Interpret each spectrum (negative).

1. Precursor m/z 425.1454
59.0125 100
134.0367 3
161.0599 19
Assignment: Ion formula probably C20H25O10-. CE 27.5.

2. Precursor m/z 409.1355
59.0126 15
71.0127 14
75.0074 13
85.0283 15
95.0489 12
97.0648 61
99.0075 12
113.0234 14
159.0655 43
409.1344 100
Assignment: Formula candidates: C17H21N4O8- 0.11. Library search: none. CE 27.5.

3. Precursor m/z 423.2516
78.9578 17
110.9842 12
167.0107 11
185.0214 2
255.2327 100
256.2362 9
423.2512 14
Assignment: Formula candidates: C20H40O7P- 0.23. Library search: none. CE 27.5.

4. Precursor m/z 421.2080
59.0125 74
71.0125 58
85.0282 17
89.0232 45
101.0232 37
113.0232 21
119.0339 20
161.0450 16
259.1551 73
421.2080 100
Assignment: Precursor loses C6H10O5 to 259.1551. Composition C19H33O10-; not identified further. CE 27.5.

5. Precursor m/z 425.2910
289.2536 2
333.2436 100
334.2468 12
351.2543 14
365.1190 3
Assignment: Ion formula probably C24H41O6-. CE 27.5.

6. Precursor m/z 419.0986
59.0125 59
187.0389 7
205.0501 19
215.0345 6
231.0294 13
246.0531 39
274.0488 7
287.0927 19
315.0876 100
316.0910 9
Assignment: Ion formula probably C20H19O10-. CE 27.5.

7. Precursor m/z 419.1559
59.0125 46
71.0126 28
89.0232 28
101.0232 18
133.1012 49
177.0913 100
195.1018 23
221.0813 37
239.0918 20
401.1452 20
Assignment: Precursor loses H2O to 401.1452, C6H12O6 to 239.0918. Formula: undetermined. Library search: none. CE 27.5.

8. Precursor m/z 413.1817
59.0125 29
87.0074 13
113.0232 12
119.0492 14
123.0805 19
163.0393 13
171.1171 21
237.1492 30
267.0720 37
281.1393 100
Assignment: Precursor loses C5H8O4 to 281.1393, C6H8O6 to 237.1492. Formula: undetermined. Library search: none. CE 27.5.

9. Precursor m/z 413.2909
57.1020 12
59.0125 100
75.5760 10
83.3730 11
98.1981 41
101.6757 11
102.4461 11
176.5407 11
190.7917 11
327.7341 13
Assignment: Ion C23H41O6-, likely [M-H]- of C23H42O6; structure open. Some main peaks are unassigned, so the spectrum may be mixed. CE 27.5.

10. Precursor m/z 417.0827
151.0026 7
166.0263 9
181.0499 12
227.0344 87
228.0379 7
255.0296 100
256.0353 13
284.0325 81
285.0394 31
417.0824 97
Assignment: Precursor loses C6H10O5 to 255.0296. Fragments: 227.0344 C13H7O4-, 181.0499 C9H9O4-. Likely Juglanin, O=c1c(OC2OC(CO)C(O)C2O)c(-c2ccc(O)cc2)oc2cc(O)cc(O)c12 or a close isomer (C20H18O10, [M-H]-). Class: Flavonoids. CE 27.5.
Possible structures for C20H18O10 [M-H]- (probability): Juglanin, O=c1c(OC2OC(CO)C(O)C2O)c(-c2ccc(O)cc2)oc2cc(O)cc(O)c12: 0.20; Kaempferol-3-O-arabinoside, O=c1c(OC2OCC(O)C(O)C2O)c(-c2ccc(O)cc2)oc2cc(O)cc(O)c12: 0.14; none of these: 0.66

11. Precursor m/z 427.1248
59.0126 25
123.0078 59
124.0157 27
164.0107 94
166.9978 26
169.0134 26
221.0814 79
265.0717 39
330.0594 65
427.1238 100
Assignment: Precursor loses C6H10O5 to 265.0717. Formula: undetermined. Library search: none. CE 27.5.

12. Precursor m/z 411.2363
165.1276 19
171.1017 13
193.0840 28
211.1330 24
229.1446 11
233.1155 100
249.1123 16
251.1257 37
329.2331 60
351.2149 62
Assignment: Precursor loses C2H4O2 to 351.2149. Formula: undetermined. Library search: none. CE 27.5.

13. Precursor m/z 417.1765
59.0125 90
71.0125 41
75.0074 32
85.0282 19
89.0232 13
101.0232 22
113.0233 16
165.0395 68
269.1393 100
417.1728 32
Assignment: Ion C19H29O10-, likely [M-H]- of C19H30O10; structure open. CE 27.5.

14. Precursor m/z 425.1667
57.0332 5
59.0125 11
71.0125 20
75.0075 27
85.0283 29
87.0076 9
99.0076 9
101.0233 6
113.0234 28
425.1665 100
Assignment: Formula candidates: C18H25N4O8- 0.09. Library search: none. CE 27.5.

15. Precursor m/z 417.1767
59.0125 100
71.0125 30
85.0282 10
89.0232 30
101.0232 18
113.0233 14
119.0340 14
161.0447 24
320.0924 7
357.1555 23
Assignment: Precursor loses C2H4O2 to 357.1555. Ion formula probably C19H29O10-. This spectrum alone may not be enough to confirm it. CE 27.5.

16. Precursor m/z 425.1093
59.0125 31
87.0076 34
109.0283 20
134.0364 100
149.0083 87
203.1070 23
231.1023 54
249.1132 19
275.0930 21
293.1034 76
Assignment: Formula: undetermined. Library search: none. CE 27.5.

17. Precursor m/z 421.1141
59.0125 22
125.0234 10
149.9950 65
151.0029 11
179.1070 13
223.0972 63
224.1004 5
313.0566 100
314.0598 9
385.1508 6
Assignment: Ion formula probably C20H21O10-. This spectrum alone may not be enough to confirm it. CE 27.5.

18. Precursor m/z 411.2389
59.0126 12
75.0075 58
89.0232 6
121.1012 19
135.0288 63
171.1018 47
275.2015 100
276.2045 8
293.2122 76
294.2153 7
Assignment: Ion formula probably C22H35O7-. This spectrum alone may not be enough to confirm it. CE 27.5.

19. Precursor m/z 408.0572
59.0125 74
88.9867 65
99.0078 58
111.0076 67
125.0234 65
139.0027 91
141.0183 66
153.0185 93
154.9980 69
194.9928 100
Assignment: Formula: undetermined. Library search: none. CE 27.5.

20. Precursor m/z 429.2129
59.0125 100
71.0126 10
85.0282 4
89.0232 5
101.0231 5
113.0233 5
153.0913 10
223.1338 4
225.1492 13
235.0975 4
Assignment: Ion formula probably C21H33O9-. This spectrum alone may not be enough to confirm it. CE 27.5.

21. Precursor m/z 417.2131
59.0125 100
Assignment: Ion formula probably C20H33O9-. CE 27.5.

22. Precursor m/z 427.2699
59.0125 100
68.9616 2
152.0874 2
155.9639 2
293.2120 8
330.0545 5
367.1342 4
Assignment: Ion formula probably C23H39O7-. CE 27.5.

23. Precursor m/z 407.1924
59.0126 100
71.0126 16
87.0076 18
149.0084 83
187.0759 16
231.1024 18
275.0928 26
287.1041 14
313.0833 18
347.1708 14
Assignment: Precursor loses C2H4O2 to 347.1708. Composition C18H31O10-; not identified further. CE 27.5.

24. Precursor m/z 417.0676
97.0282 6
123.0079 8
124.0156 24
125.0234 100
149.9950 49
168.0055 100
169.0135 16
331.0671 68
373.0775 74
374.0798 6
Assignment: Precursor loses CO2 to 373.0775, C3H2O3 to 331.0671. Formula: undetermined. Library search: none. CE 27.5.

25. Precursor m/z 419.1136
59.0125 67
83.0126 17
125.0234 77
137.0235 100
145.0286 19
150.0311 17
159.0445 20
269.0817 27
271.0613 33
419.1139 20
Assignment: Fragment formulas: 271.0613 C15H11O5-, 269.0817 C16H13O4-. Ion C24H19O7-, likely [M-H]- of C24H20O7; structure open. CE 27.5.

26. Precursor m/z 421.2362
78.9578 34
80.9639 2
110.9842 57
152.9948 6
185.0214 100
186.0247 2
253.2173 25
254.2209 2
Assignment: A weak lead: LPA 17:1, C20H39O7P, [M-H]-. This spectrum alone may not be enough to confirm it. CE 27.5.

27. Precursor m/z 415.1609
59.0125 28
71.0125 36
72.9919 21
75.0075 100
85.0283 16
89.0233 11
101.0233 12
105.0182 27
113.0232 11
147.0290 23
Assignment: Ion C19H27O10-, likely [M-H]- of C19H28O10; structure open. CE 27.5.

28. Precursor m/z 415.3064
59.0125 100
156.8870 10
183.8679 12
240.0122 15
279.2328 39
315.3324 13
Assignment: Ion formula probably C23H43O6-. CE 27.5.

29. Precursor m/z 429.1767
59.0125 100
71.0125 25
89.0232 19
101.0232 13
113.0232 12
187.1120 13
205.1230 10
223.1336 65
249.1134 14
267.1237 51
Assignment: Precursor loses C6H10O5 to 267.1237, C6H12O6 to 249.1134. Formula: undetermined. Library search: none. CE 27.5.

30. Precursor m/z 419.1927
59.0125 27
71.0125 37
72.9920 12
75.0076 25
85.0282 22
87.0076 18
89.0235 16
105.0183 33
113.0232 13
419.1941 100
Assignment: Ion C19H31O10-, likely [M-H]- of C19H32O10; structure open. CE 27.5.

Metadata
Source given for the study: Indigofera bungeana
MS platform: Q Exactive
Title: Reference metabolome of Indigofera bungeana, several tissues, redundant spectra removed
